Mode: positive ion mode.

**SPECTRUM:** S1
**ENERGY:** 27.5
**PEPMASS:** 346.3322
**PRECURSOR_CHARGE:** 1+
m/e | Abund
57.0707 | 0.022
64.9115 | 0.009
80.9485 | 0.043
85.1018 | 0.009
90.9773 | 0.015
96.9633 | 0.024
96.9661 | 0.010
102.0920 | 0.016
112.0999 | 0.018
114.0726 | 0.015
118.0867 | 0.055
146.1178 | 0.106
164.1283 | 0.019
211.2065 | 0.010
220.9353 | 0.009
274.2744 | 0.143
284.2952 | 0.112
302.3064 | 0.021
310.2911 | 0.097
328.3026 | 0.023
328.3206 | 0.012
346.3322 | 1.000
Likely formula C20H43NO3 ([M+H]+, ion C20H44NO3+). Likely class: Organonitrogen compounds. Observed at 1.1 min.
Chance of each structure for C20H43NO3 [M+H]+: CCCCCCCCCCCCCOCCCN(CCO)CCO (in silico) (12%) | CC(C)CCCCCCCCCCOCCCN(CCO)CCO (9%) | other (79%)
Fragment ions: 57.0707 C4H9+ | 85.1018 C6H13+ | 102.0920 C5H12NO+ | 118.0867 C5H12NO2+ | 146.1178 C7H16NO2+ | 164.1283 C7H18NO3+ | 274.2744 C16H36NO2+ (C4H8O lost) | 284.2952 C18H38NO+ (C2H6O2 lost) | 302.3064 C18H40NO2+ (C2H4O lost) | 346.3322 C20H44NO3+ (precursor)

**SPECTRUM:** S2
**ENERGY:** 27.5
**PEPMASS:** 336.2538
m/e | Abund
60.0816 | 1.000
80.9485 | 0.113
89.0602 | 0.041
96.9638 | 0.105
Ion formula probably C20H34NO3+. Observed at 1.5 min.
Fragment ions: 60.0816 C3H10N+

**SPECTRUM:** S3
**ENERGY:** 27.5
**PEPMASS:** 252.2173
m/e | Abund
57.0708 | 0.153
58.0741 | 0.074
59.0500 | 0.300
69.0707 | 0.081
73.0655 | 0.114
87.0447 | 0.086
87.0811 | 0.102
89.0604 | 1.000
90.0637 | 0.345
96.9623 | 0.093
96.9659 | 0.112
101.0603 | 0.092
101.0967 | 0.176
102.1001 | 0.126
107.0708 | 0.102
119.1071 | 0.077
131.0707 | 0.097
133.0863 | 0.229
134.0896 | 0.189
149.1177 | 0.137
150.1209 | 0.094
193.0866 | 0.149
Likely formula C12H26O4 ([M+NH4]+, ion C12H30NO4+). Observed at 0.9 min.
Fragment ions: 57.0708 C4H9+ | 59.0500 C3H7O+ | 69.0707 C5H9+ | 73.0655 C4H9O+ | 87.0447 C4H7O2+ | 87.0811 C5H11O+ | 89.0604 C4H9O2+ | 101.0603 C5H9O2+ | 101.0967 C6H13O+ | 107.0708 C4H11O3+ | 119.1071 C6H15O2+ | 131.0707 C6H11O3+ | 133.0863 C6H13O3+ | 149.1177 C7H17O3+

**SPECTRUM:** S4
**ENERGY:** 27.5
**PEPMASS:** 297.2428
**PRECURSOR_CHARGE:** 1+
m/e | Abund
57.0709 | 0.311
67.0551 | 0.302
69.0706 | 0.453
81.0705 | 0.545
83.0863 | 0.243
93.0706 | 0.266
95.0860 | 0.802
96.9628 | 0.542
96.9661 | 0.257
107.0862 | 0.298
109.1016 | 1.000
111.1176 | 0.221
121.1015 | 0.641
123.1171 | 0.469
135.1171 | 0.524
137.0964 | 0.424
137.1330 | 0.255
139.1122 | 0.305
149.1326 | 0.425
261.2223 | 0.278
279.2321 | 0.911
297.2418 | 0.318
A weak lead: FA 18:2;O, C18H32O3, [M+H]+. Observed at 1.3 min.
Fragment ions: 57.0709 C4H9+ | 67.0551 C5H7+ | 69.0706 C5H9+ | 81.0705 C6H9+ | 83.0863 C6H11+ | 93.0706 C7H9+ | 95.0860 C7H11+ | 107.0862 C8H11+ | 109.1016 C8H13+ | 111.1176 C8H15+ | 137.0964 C9H13O+ | 137.1330 C10H17+ | 139.1122 C9H15O+ | 149.1326 C11H17+ | 261.2223 C18H29O+ (2 H2O lost) | 297.2418 C18H33O3+ (precursor)

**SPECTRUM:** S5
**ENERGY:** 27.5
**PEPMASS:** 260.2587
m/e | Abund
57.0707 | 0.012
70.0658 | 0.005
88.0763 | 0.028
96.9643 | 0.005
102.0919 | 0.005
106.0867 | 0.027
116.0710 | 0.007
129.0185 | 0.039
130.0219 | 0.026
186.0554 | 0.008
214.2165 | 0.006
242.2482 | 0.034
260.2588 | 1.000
Ion formula C15H34NO2+; adduct and structure open. Observed at 1.0 min.
Fragment ions: 57.0707 C4H9+ | 242.2482 C15H32NO+ (H2O lost) | 260.2588 C15H34NO2+ (precursor)

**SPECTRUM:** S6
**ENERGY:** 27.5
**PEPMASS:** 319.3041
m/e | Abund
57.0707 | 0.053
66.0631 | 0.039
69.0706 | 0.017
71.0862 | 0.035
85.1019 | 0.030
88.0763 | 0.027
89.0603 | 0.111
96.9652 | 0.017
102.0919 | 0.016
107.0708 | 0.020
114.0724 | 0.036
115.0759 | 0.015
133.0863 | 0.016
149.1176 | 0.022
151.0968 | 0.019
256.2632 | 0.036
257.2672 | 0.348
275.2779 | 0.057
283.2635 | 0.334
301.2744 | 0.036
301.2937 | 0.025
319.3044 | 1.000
Ion formula C18H40NO3+; adduct and structure open. What was isolated is the M+1 isotope of that ion. The spectrum may be mixed. Observed at 1.0 min.

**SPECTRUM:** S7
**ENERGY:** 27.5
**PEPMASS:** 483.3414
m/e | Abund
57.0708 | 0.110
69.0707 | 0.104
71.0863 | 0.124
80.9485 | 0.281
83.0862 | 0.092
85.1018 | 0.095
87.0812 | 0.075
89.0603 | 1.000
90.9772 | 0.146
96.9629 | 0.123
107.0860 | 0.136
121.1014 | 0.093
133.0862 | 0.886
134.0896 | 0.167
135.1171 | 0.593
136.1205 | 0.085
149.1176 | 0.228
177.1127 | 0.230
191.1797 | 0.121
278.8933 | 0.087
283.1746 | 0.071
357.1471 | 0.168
By mass alone: 149.1176 C7H17O3+, 133.0862 C6H13O3+, 107.0860 C8H11+, 89.0603 C4H9O2+, 87.0812 C5H11O+, 85.1018 C6H13+, 83.0862 C6H11+, 71.0863 C5H11+, 69.0707 C5H9+, 57.0708 C4H9+. Commonly read as 133.0862 (polyethylene glycol unit), 89.0603 (polyethylene glycol unit), though other structures fit. Formula: undetermined. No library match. Observed at 0.6 min.

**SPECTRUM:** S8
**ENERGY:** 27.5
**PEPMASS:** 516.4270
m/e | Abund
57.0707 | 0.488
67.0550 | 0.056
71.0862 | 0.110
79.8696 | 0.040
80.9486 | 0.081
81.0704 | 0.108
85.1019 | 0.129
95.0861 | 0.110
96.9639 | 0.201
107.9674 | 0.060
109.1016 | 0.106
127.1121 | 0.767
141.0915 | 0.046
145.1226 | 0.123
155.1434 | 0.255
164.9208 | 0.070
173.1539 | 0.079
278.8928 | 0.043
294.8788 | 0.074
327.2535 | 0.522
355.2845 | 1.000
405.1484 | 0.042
Ion formula C29H58NO6+; adduct and structure open. Likely class: Glycerolipids. Observed at 0.6 min.
Fragment ions: 57.0707 C4H9+ | 67.0550 C5H7+ | 71.0862 C5H11+ | 81.0704 C6H9+ | 85.1019 C6H13+ | 95.0861 C7H11+ | 109.1016 C8H13+ | 127.1121 C8H15O+ | 141.0915 C8H13O2+ | 145.1226 C8H17O2+ | 155.1434 C10H19O+ | 173.1539 C10H21O2+ | 327.2535 C19H35O4+

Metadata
Source: Homo sapiens
Instrument: Thermo Q Exactive Orbitrap
Clinical group: healthy
Material: adipose tissue
Extract: hexane phase (neutral lipids)
This injection: extraction phase: HEX; sample source: Abdominal WAT; chromatography: Reversed phase; Thermo Accucore C18 (150 x 2.1mm,2.6um)
Study: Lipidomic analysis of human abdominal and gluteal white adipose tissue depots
